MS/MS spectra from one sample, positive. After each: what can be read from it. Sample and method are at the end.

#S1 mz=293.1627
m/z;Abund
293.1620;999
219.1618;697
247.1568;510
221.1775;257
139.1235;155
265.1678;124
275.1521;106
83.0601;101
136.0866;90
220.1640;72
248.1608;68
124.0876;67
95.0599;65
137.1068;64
The ion is C14H21N4O3+. Likely class: Carboxylic acids and derivatives. Confidence 0.99. tR 1.0 min.
Structure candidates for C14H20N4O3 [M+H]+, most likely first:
- 0.10 CC(C)CC1NC=CN(C(Cc2cnc[nH]2)C(=O)O)C1=O (in silico)
- 0.90 something else
Fragment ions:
- 293.1620 C14H21N4O3+ (precursor)
- 275.1521 C14H19N4O2+ loss of H2O
- 265.1678 C13H21N4O2+ loss of CO
- 247.1568 C13H19N4O+ loss of CH2O2
- 221.1775 C12H21N4+ loss of C2O3
- 139.1235 C8H15N2+
- 137.1068 C8H13N2+
- 136.0866 C7H10N3+
- 124.0876 C6H10N3+
- 95.0599 C5H7N2+
- 83.0601 C4H7N2+

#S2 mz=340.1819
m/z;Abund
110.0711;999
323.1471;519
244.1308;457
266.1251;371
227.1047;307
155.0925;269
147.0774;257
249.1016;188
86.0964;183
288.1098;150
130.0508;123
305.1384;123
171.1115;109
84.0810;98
Ion formula probably C14H27N3NaO5+. This ion alone may not settle the call. Confidence 0.55. tR 1.0 min.
Fragment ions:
- 130.0508 C5H8NO3+
- 110.0711 C5H8N3+
- 86.0964 C5H12N+
- 84.0810 C5H10N+

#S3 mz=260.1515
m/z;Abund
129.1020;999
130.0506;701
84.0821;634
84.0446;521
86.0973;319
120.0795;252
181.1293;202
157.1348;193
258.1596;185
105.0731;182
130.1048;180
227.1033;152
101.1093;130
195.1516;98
Ion formula probably C13H18N5O+. This spectrum alone may not be enough to confirm it. Confidence 0.75. tR 1.0 min.
Structure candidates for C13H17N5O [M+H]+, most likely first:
- 0.44 1,N6-Hydroxy-epoxyoctenal-adenine, CCCCCC(O)c1cnc2c3[nH]cnc3ncn12
- 0.56 something else
Fragment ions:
- 129.1020 C6H13N2O+
- 120.0795 C8H10N+
- 86.0973 C5H12N+
- 84.0821 C5H10N+
- 84.0446 C4H6NO+

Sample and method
Species named by the depositors: Escherichia coli
Instrument: maXis 4G
Material: culture supernatant
Medium: tryptic soy broth
Extract: solid-phase extraction, methanol eluate
Title: AMG Bloom Attack
Keywords: bacteria, cultures, bloom
MassIVE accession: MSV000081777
